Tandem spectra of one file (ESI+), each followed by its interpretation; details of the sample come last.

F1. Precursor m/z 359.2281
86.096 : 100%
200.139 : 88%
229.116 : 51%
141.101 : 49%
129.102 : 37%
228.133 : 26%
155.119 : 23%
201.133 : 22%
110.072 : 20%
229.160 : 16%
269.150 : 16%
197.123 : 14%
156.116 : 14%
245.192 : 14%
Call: Ion formula probably C16H31N4O5+. Observed at 2.5 min.
Annotated peaks: 269.150 C13H21N2O4+ (loss of C3H10N2O); 228.133 C10H18N3O3+; 201.133 C8H17N4O2+; 200.139 C9H18N3O2+; 197.123 C5H17N4O4+; 141.101 C7H13N2O+; 129.102 C6H13N2O+; 86.096 C5H12N+
Ranked candidates for C16H30N4O5 [M+H]+: Leu-Asn-Leu, CC(C)CC(N)C(=O)NC(CC(N)=O)C(=O)NC(CC(C)C)C(=O)O: 14%; Ile-Asn-Ile, CCC(C)C(N)C(=O)NC(CC(N)=O)C(=O)NC(C(=O)O)C(C)CC: 8%; Leu-Asn-Ile, CCC(C)C(NC(=O)C(CC(N)=O)NC(=O)C(N)CC(C)C)C(=O)O: 7%; Ile-Asn-Leu, CCC(C)C(N)C(=O)NC(CC(N)=O)C(=O)NC(CC(C)C)C(=O)O: 6%; Asn-Leu-Leu, CC(C)CC(NC(=O)C(CC(C)C)NC(=O)C(N)CC(N)=O)C(=O)O: 5%; other: 60%

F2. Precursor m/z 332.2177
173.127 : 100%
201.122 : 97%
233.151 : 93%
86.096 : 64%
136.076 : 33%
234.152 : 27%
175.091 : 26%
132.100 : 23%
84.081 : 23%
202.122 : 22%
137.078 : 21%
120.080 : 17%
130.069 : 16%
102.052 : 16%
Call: Ion formula probably C15H30N3O5+. This scan alone may not settle the call. Observed at 2.3 min.
Annotated peaks: 233.151 C13H19N3O+•; 202.122 C13H16NO+; 201.122 C9H17N2O3+; 173.127 C8H17N2O2+; 136.076 C8H10NO+; 120.080 C8H10N+; 86.096 C5H12N+; 84.081 C5H10N+
Ranked candidates for C15H29N3O5 [M+H]+: Ser-Ile-Ile, CCC(C)C(NC(=O)C(NC(=O)C(N)CO)C(C)CC)C(=O)O: 10%; Ser-Leu-Leu, CC(C)CC(NC(=O)C(CC(C)C)NC(=O)C(N)CO)C(=O)O: 8%; Thr-Val-Leu, CC(C)CC(NC(=O)C(NC(=O)C(N)C(C)O)C(C)C)C(=O)O: 7%; Ser-Leu-Ile, CCC(C)C(NC(=O)C(CC(C)C)NC(=O)C(N)CO)C(=O)O: 7%; Ser-Ile-Leu, CCC(C)C(NC(=O)C(N)CO)C(=O)NC(CC(C)C)C(=O)O: 7%; other: 61%

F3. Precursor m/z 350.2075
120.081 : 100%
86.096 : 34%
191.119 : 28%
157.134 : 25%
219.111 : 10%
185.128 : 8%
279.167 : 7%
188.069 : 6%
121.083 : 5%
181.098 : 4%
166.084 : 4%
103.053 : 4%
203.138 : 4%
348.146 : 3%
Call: [M+H]+ of C18H27N3O4; a weak lead is Ala-Phe-Ile, CCC(C)C(NC(=O)C(Cc1ccccc1)NC(=O)C(C)N)C(=O)O or something close to it. Observed at 2.6 min.
Annotated peaks: 219.111 C12H15N2O2+; 188.069 C11H10NO2+; 185.128 C9H17N2O2+; 120.081 C8H10N+; 103.053 C8H7+; 86.096 C5H12N+
Ranked candidates for C18H27N3O4 [M+H]+: Ala-Phe-Leu, CC(C)CC(NC(=O)C(Cc1ccccc1)NC(=O)C(C)N)C(=O)O: 16%; Ala-Phe-Ile, CCC(C)C(NC(=O)C(Cc1ccccc1)NC(=O)C(C)N)C(=O)O: 12%; other: 72%

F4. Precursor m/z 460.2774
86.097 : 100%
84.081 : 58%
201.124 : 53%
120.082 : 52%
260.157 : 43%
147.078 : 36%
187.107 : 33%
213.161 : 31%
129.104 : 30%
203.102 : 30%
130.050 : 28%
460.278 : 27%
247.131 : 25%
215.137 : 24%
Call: By mass alone: 86.097 C5H12N+, 84.081 C5H10N+. Commonly read as 86.097 (leucine or isoleucine immonium), 84.081 (lysine or pipecolate immonium), though other structures fit. Observed at 2.4 min.

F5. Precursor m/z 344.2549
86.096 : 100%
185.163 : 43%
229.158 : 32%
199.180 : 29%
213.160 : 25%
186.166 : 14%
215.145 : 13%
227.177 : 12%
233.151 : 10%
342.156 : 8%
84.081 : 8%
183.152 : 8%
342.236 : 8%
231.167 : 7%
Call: Ion formula probably C17H34N3O4+. This scan alone may not settle the call. Observed at 2.5 min.
Annotated peaks: 229.158 C16H21O+; 199.180 C11H23N2O+; 185.163 C10H21N2O+; 86.096 C5H12N+; 84.081 C5H10N+
Ranked candidates for C17H33N3O4 [M+H]+: Val-Ile-Ile, CCC(C)C(NC(=O)C(NC(=O)C(N)C(C)C)C(C)CC)C(=O)O: 6%; Leu-Val-Ile, CCC(C)C(NC(=O)C(NC(=O)C(N)CC(C)C)C(C)C)C(=O)O: 6%; Ile-Val-Ile, CCC(C)C(N)C(=O)NC(C(=O)NC(C(=O)O)C(C)CC)C(C)C: 4%; Val-Ile-Leu, CCC(C)C(NC(=O)C(N)C(C)C)C(=O)NC(CC(C)C)C(=O)O: 4%; Ile-Val-Leu, CCC(C)C(N)C(=O)NC(C(=O)NC(CC(C)C)C(=O)O)C(C)C: 3%; other: 77%

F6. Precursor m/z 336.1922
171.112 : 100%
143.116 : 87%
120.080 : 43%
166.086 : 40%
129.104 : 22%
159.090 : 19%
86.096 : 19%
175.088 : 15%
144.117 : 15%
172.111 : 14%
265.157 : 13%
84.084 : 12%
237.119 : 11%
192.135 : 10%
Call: Ion formula probably C17H26N3O4+. Observed at 2.4 min.
Annotated peaks: 265.157 C17H19N3+•; 172.111 C12H14N+; 171.112 C8H15N2O2+; 166.086 C9H12NO2+; 159.090 C10H11N2+; 143.116 C7H15N2O+; 120.080 C8H10N+; 86.096 C5H12N+
Ranked candidates for C17H25N3O4 [M+H]+: Gly-Leu-Phe, CC(C)CC(NC(=O)CN)C(=O)NC(Cc1ccccc1)C(=O)O: 39%; Leu-Gly-Phe, CC(C)CC(N)C(=O)NCC(=O)NC(Cc1ccccc1)C(=O)O: 4%; other: 57%

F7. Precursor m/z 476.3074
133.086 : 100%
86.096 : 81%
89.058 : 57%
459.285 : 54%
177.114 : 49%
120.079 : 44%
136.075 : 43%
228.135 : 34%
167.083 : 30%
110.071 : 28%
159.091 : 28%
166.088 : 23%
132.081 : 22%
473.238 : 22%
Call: Ion formula probably C20H46NO11+. This scan alone may not settle the call. Observed at 2.5 min.

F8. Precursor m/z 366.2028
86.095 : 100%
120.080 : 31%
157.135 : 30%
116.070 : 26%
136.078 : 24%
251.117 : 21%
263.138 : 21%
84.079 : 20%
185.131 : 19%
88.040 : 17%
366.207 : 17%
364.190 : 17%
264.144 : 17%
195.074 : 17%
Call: Ion formula probably C18H28N3O5+. This scan alone may not settle the call. Observed at 2.3 min.

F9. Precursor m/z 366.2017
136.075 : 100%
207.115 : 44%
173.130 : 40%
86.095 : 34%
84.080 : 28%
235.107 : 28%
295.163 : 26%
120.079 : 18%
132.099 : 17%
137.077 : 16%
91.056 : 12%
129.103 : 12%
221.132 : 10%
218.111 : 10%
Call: C18H28N3O5+; most likely C18H27N3O5 as [M+H]+. No structure assigned. Observed at 2.4 min.
Annotated peaks: 295.163 C15H23N2O4+ (loss of C3H5NO); 235.107 C12H15N2O3+; 221.132 C17H17+; 136.075 C8H10NO+; 86.095 C5H12N+; 84.080 C5H10N+
Ranked candidates for C18H27N3O5 [M+H]+: Tyr-Ala-Leu, CC(C)CC(NC(=O)C(C)NC(=O)C(N)Cc1ccc(O)cc1)C(=O)O: 22%; Ala-Tyr-Leu, CC(C)CC(NC(=O)C(Cc1ccc(O)cc1)NC(=O)C(C)N)C(=O)O: 9%; Ala-Tyr-Ile, CCC(C)C(NC(=O)C(Cc1ccc(O)cc1)NC(=O)C(C)N)C(=O)O: 7%; Tyr-Ala-Ile, CCC(C)C(NC(=O)C(C)NC(=O)C(N)Cc1ccc(O)cc1)C(=O)O: 6%; Tyr-Leu-Ala, CC(C)CC(NC(=O)C(N)Cc1ccc(O)cc1)C(=O)NC(C)C(=O)O: 4%; other: 52%

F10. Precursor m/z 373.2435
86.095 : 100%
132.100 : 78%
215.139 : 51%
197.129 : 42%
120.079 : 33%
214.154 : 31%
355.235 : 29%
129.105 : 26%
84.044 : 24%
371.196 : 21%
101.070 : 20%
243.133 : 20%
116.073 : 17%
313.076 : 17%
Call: Ion formula probably C17H33N4O5+. Observed at 2.4 min.
Annotated peaks: 243.133 C11H19N2O4+; 215.139 C10H19N2O3+; 214.154 C10H20N3O2+; 197.129 C10H17N2O2+; 120.079 C8H10N+; 101.070 C4H9N2O+; 86.095 C5H12N+; 84.044 C4H6NO+
Ranked candidates for C17H32N4O5 [M+H]+: Leu-Gln-Leu, CC(C)CC(N)C(=O)NC(CCC(N)=O)C(=O)NC(CC(C)C)C(=O)O: 5%; CCC(C)C(NC(=O)C(NC(=O)C(CCN)NC=O)C(C)CC)C(=O)O (in silico): 4%; Gln-Ile-Ile, CCC(C)C(NC(=O)C(NC(=O)C(N)CCC(N)=O)C(C)CC)C(=O)O: 3%; other: 88%

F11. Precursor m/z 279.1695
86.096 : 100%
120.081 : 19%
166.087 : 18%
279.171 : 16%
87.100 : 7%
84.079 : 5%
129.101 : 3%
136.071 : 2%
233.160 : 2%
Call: C15H23N2O3+; most likely C15H22N2O3 as [M+H]+. No structure assigned. This scan alone may not settle the call. Observed at 2.4 min.
Annotated peaks: 279.171 C15H23N2O3+ precursor; 120.081 C8H10N+; 86.096 C5H12N+

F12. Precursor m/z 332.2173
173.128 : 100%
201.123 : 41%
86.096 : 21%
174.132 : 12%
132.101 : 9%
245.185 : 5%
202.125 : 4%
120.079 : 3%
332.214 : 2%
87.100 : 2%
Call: [M+H]+ of C15H29N3O5; a weak lead is Ser-Ile-Leu, CCC(C)C(NC(=O)C(N)CO)C(=O)NC(CC(C)C)C(=O)O or something close to it. Observed at 2.5 min.
Annotated peaks: 332.214 C15H30N3O5+ precursor; 245.185 C12H25N2O3+ (loss of C3H5NO2); 201.123 C9H17N2O3+; 173.128 C8H17N2O2+; 132.101 C6H14NO2+; 86.096 C5H12N+
Ranked candidates for C15H29N3O5 [M+H]+: Ser-Ile-Ile, CCC(C)C(NC(=O)C(NC(=O)C(N)CO)C(C)CC)C(=O)O: 16%; Ser-Ile-Leu, CCC(C)C(NC(=O)C(N)CO)C(=O)NC(CC(C)C)C(=O)O: 10%; Ser-Leu-Leu, CC(C)CC(NC(=O)C(CC(C)C)NC(=O)C(N)CO)C(=O)O: 4%; Ser-Leu-Ile, CCC(C)C(NC(=O)C(CC(C)C)NC(=O)C(N)CO)C(=O)O: 4%; other: 66%

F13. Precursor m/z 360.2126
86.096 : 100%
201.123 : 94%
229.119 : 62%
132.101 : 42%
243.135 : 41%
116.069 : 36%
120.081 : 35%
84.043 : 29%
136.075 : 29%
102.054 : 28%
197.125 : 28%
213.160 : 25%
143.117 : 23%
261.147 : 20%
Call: Ion formula probably C16H30N3O6+. Observed at 2.4 min.
Annotated peaks: 261.147 C14H19N3O2+•; 213.160 C11H21N2O2+; 201.123 C9H17N2O3+; 143.117 C7H15N2O+; 136.075 C8H10NO+; 132.101 C6H14NO2+; 120.081 C8H10N+; 102.054 C4H8NO2+; 86.096 C5H12N+
Ranked candidates for C16H29N3O6 [M+H]+: Ile-Glu-Val, CCC(C)C(N)C(=O)NC(CCC(=O)O)C(=O)NC(C(=O)O)C(C)C: 14%; Leu-Glu-Val, CC(C)CC(N)C(=O)NC(CCC(=O)O)C(=O)NC(C(=O)O)C(C)C: 8%; Glu-Val-Leu, CC(C)CC(NC(=O)C(NC(=O)C(N)CCC(=O)O)C(C)C)C(=O)O: 5%; Val-Glu-Ile, CCC(C)C(NC(=O)C(CCC(=O)O)NC(=O)C(N)C(C)C)C(=O)O: 5%; other: 68%

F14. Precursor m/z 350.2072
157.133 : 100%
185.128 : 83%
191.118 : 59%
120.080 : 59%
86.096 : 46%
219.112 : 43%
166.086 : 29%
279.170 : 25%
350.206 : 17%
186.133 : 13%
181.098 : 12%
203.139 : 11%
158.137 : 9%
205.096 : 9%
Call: [M+H]+ of C18H27N3O4; a weak lead is Ala-Phe-Ile, CCC(C)C(NC(=O)C(Cc1ccccc1)NC(=O)C(C)N)C(=O)O or something close to it. Observed at 2.6 min.
Annotated peaks: 350.206 C18H28N3O4+ precursor; 279.170 C15H23N2O3+ (loss of C3H5NO); 219.112 C12H15N2O2+; 205.096 C11H13N2O2+; 203.139 C9H19N2O3+; 191.118 C11H15N2O+; 185.128 C9H17N2O2+; 166.086 C9H12NO2+; 157.133 C8H17N2O+; 120.080 C8H10N+; 86.096 C5H12N+
Ranked candidates for C18H27N3O4 [M+H]+: Ala-Phe-Leu, CC(C)CC(NC(=O)C(Cc1ccccc1)NC(=O)C(C)N)C(=O)O: 16%; Ala-Phe-Ile, CCC(C)C(NC(=O)C(Cc1ccccc1)NC(=O)C(C)N)C(=O)O: 12%; other: 72%

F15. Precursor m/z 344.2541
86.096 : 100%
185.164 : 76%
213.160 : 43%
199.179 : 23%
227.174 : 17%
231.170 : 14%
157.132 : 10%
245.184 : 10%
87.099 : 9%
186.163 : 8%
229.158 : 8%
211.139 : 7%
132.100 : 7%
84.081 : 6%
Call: Ion formula probably C17H34N3O4+. This scan alone may not settle the call. Observed at 2.5 min.
Annotated peaks: 231.170 C11H23N2O3+; 229.158 C16H21O+; 227.174 C12H23N2O2+; 185.164 C10H21N2O+; 157.132 C8H17N2O+; 86.096 C5H12N+; 84.081 C5H10N+
Ranked candidates for C17H33N3O4 [M+H]+: Val-Ile-Ile, CCC(C)C(NC(=O)C(NC(=O)C(N)C(C)C)C(C)CC)C(=O)O: 18%; Ile-Val-Leu, CCC(C)C(N)C(=O)NC(C(=O)NC(CC(C)C)C(=O)O)C(C)C: 4%; Leu-Val-Ile, CCC(C)C(NC(=O)C(NC(=O)C(N)CC(C)C)C(C)C)C(=O)O: 4%; Val-Ile-Leu, CCC(C)C(NC(=O)C(N)C(C)C)C(=O)NC(CC(C)C)C(=O)O: 3%; other: 71%

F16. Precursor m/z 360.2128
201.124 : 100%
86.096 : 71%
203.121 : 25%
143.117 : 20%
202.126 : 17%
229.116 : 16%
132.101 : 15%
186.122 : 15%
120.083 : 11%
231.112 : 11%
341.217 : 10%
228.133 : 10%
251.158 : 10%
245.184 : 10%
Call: Ion formula probably C16H30N3O6+. Observed at 2.5 min.

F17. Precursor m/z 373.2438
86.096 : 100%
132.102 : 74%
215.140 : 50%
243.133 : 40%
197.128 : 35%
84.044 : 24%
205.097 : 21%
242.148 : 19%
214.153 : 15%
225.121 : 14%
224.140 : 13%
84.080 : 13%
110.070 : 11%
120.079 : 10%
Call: [M+H]+ of C17H32N4O5; a weak lead is Gln-Leu-Ile, CCC(C)C(NC(=O)C(CC(C)C)NC(=O)C(N)CCC(N)=O)C(=O)O or something close to it. Observed at 2.5 min.
Annotated peaks: 243.133 C11H19N2O4+; 224.140 C13H20O3+•; 205.097 C11H13N2O2+; 197.128 C10H17N2O2+; 132.102 C6H14NO2+; 120.079 C8H10N+; 110.070 C5H8N3+; 86.096 C5H12N+; 84.080 C5H10N+; 84.044 C4H6NO+

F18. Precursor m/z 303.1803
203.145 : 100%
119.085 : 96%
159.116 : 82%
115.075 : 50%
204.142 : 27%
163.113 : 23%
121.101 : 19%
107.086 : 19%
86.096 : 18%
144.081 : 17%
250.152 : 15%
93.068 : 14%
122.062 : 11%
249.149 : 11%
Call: By mass alone: 115.075 C6H11O2+, 86.096 C5H12N+. Commonly read as 86.096 (leucine or isoleucine immonium), though other structures fit. Observed at 2.6 min.

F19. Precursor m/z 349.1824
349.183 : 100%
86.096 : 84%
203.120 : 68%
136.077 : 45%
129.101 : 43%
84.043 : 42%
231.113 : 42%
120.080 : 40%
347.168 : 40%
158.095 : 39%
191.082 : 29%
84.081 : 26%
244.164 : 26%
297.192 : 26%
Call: By mass alone: 120.080 C8H10N+, 86.096 C5H12N+, 84.081 C5H10N+. Commonly read as 120.080 (phenylalanine immonium), 86.096 (leucine or isoleucine immonium), 84.081 (lysine or pipecolate immonium), though other structures fit. Observed at 2.3 min.

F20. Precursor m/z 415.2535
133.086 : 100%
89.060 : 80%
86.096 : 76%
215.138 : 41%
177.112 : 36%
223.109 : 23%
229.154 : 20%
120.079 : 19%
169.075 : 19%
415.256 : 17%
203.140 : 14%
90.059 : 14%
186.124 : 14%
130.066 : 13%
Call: By mass alone: 133.086 C6H13O3+, 86.096 C5H12N+. Commonly read as 133.086 (polyethylene glycol unit), 86.096 (leucine or isoleucine immonium), though other structures fit. Observed at 2.4 min.

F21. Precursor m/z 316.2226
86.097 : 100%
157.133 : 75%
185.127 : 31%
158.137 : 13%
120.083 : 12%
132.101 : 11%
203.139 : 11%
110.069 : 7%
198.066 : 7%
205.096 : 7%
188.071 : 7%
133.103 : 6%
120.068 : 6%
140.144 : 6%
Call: C15H30N3O4+; most likely C15H29N3O4 as [M+H]+. No structure assigned. This scan alone may not settle the call. Observed at 2.5 min.
Annotated peaks: 203.139 C9H19N2O3+; 185.127 C9H17N2O2+; 157.133 C8H17N2O+; 132.101 C6H14NO2+; 86.097 C5H12N+
Ranked candidates for C15H29N3O4 [M+H]+: Ile-Ala-Ile, CCC(C)C(N)C(=O)NC(C)C(=O)NC(C(=O)O)C(C)CC: 8%; Ala-Ile-Ile, CCC(C)C(NC(=O)C(NC(=O)C(C)N)C(C)CC)C(=O)O: 5%; Ala-Leu-Leu, CC(C)CC(NC(=O)C(CC(C)C)NC(=O)C(C)N)C(=O)O: 5%; Ala-Leu-Ile, CCC(C)C(NC(=O)C(CC(C)C)NC(=O)C(C)N)C(=O)O: 4%; Leu-Ala-Leu, CC(C)CC(N)C(=O)NC(C)C(=O)NC(CC(C)C)C(=O)O: 4%; other: 74%

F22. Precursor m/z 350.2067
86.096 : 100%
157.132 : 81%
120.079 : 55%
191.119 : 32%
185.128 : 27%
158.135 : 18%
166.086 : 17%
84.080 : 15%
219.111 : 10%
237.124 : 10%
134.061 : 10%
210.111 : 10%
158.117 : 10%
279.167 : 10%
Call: The ion is C18H28N3O4+. This scan alone may not settle the call. Observed at 2.5 min.

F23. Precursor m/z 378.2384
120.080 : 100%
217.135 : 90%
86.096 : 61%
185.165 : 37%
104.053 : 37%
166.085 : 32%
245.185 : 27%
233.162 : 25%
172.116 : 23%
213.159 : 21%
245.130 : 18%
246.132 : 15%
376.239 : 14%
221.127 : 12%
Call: C20H32N3O4+; most likely C20H31N3O4 as [M+H]+. No structure assigned. Observed at 2.6 min.
Annotated peaks: 245.185 C12H25N2O3+; 213.159 C11H21N2O2+; 185.165 C10H21N2O+; 166.085 C9H12NO2+; 120.080 C8H10N+; 86.096 C5H12N+
Ranked candidates for C20H31N3O4 [M+H]+: Val-Leu-Phe, CC(C)CC(NC(=O)C(N)C(C)C)C(=O)NC(Cc1ccccc1)C(=O)O: 7%; Ile-Val-Phe, CCC(C)C(N)C(=O)NC(C(=O)NC(Cc1ccccc1)C(=O)O)C(C)C: 6%; Val-Ile-Phe, CCC(C)C(NC(=O)C(N)C(C)C)C(=O)NC(Cc1ccccc1)C(=O)O: 6%; Leu-Val-Phe, CC(C)CC(N)C(=O)NC(C(=O)NC(Cc1ccccc1)C(=O)O)C(C)C: 4%; other: 77%

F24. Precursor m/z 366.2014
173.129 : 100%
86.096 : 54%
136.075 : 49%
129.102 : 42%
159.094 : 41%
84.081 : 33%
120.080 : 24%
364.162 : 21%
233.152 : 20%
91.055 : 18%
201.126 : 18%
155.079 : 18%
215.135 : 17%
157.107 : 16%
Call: Ion formula probably C18H28N3O5+. Observed at 2.4 min.
Annotated peaks: 233.152 C13H19N3O+•; 201.126 C14H17O+; 136.075 C8H10NO+; 129.102 C6H13N2O+; 120.080 C8H10N+; 86.096 C5H12N+; 84.081 C5H10N+
Ranked candidates for C18H27N3O5 [M+H]+: Ser-Leu-Phe, CC(C)CC(NC(=O)C(N)CO)C(=O)NC(Cc1ccccc1)C(=O)O: 8%; Ser-Ile-Phe, CCC(C)C(NC(=O)C(N)CO)C(=O)NC(Cc1ccccc1)C(=O)O: 6%; Leu-Ser-Phe, CC(C)CC(N)C(=O)NC(CO)C(=O)NC(Cc1ccccc1)C(=O)O: 5%; Tyr-Ala-Ile, CCC(C)C(NC(=O)C(C)NC(=O)C(N)Cc1ccc(O)cc1)C(=O)O: 3%; other: 78%

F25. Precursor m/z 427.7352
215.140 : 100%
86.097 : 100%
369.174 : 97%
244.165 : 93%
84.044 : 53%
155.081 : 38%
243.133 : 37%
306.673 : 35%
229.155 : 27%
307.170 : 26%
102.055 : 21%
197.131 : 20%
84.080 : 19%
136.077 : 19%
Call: By mass alone: 155.081 C7H11N2O2+, 102.055 C4H8NO2+, 86.097 C5H12N+, 84.080 C5H10N+, 84.044 C4H6NO+. Commonly read as 86.097 (leucine or isoleucine immonium), 84.080 (lysine or pipecolate immonium), 84.044 (glutamate or glutamine fragment), though other structures fit. Observed at 2.3 min.

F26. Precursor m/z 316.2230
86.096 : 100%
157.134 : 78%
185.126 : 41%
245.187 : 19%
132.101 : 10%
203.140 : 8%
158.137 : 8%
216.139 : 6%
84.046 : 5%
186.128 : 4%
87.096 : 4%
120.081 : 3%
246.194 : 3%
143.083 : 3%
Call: C15H30N3O4+; most likely C15H29N3O4 as [M+H]+. No structure assigned. This scan alone may not settle the call. Observed at 2.5 min.
Annotated peaks: 245.187 C15H23N3+•; 132.101 C6H14NO2+; 86.096 C5H12N+
Ranked candidates for C15H29N3O4 [M+H]+: Ile-Ala-Ile, CCC(C)C(N)C(=O)NC(C)C(=O)NC(C(=O)O)C(C)CC: 8%; Ala-Ile-Ile, CCC(C)C(NC(=O)C(NC(=O)C(C)N)C(C)CC)C(=O)O: 5%; Ala-Leu-Leu, CC(C)CC(NC(=O)C(CC(C)C)NC(=O)C(C)N)C(=O)O: 5%; Ala-Leu-Ile, CCC(C)C(NC(=O)C(CC(C)C)NC(=O)C(C)N)C(=O)O: 4%; Leu-Ala-Leu, CC(C)CC(N)C(=O)NC(C)C(=O)NC(CC(C)C)C(=O)O: 4%; other: 74%

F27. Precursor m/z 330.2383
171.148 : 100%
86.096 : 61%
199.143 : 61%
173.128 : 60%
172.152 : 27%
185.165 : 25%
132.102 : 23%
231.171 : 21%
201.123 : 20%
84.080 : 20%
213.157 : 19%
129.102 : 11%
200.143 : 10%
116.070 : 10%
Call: C16H32N3O4+; most likely C16H31N3O4 as [M+H]+. No structure assigned. Observed at 2.4 min.
Annotated peaks: 201.123 C9H17N2O3+; 200.143 C14H18N+; 199.143 C10H19N2O2+; 185.165 C10H21N2O+; 173.128 C8H17N2O2+; 132.102 C6H14NO2+; 129.102 C6H13N2O+; 116.070 C5H10NO2+; 86.096 C5H12N+; 84.080 C5H10N+
Ranked candidates for C16H31N3O4 [M+H]+: Val-Val-Ile, CCC(C)C(NC(=O)C(NC(=O)C(N)C(C)C)C(C)C)C(=O)O: 16%; Val-Val-Leu, CC(C)CC(NC(=O)C(NC(=O)C(N)C(C)C)C(C)C)C(=O)O: 12%; other: 72%

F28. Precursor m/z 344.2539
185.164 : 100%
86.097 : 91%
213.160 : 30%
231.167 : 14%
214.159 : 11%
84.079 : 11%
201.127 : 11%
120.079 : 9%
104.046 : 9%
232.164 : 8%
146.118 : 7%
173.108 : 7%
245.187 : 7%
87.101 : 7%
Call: C17H34N3O4+; most likely C17H33N3O4 as [M+H]+. No structure assigned. Observed at 2.6 min.
Annotated peaks: 214.159 C15H20N+; 213.160 C11H21N2O2+; 201.127 C14H17O+; 185.164 C10H21N2O+; 146.118 C7H16NO2+; 120.079 C8H10N+; 86.097 C5H12N+
Ranked candidates for C17H33N3O4 [M+H]+: Val-Ile-Ile, CCC(C)C(NC(=O)C(NC(=O)C(N)C(C)C)C(C)CC)C(=O)O: 21%; Leu-Val-Ile, CCC(C)C(NC(=O)C(NC(=O)C(N)CC(C)C)C(C)C)C(=O)O: 7%; Ile-Val-Ile, CCC(C)C(N)C(=O)NC(C(=O)NC(C(=O)O)C(C)CC)C(C)C: 7%; Val-Ile-Leu, CCC(C)C(NC(=O)C(N)C(C)C)C(=O)NC(CC(C)C)C(=O)O: 5%; Ile-Val-Leu, CCC(C)C(N)C(=O)NC(C(=O)NC(CC(C)C)C(=O)O)C(C)C: 5%; other: 55%

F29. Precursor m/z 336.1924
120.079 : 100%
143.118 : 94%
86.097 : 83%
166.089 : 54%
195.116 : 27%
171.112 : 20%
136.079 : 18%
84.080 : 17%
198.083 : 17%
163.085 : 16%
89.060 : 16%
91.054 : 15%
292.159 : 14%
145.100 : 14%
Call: C17H26N3O4+; most likely C17H25N3O4 as [M+H]+. No structure assigned. This scan alone may not settle the call. Observed at 2.6 min.
Annotated peaks: 195.116 C15H15+; 171.112 C8H15N2O2+; 163.085 C9H11N2O+; 145.100 C11H13+; 143.118 C7H15N2O+; 91.054 C7H7+; 86.097 C5H12N+; 84.080 C5H10N+
Ranked candidates for C17H25N3O4 [M+H]+: Gly-Phe-Ile, CCC(C)C(NC(=O)C(Cc1ccccc1)NC(=O)CN)C(=O)O: 7%; Phe-Gly-Ile, CCC(C)C(NC(=O)CNC(=O)C(N)Cc1ccccc1)C(=O)O: 5%; Phe-Gly-Leu, CC(C)CC(NC(=O)CNC(=O)C(N)Cc1ccccc1)C(=O)O: 5%; Gly-Phe-Leu, CC(C)CC(NC(=O)C(Cc1ccccc1)NC(=O)CN)C(=O)O: 5%; Gly-Leu-Phe, CC(C)CC(NC(=O)CN)C(=O)NC(Cc1ccccc1)C(=O)O: 3%; other: 75%

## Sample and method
Source: Homo sapiens
MS platform: maXis
Material: feces
Clinical group: healthy
Method: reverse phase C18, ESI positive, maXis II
Extract: methanol-water (1:1)
Study: twin study
MassIVE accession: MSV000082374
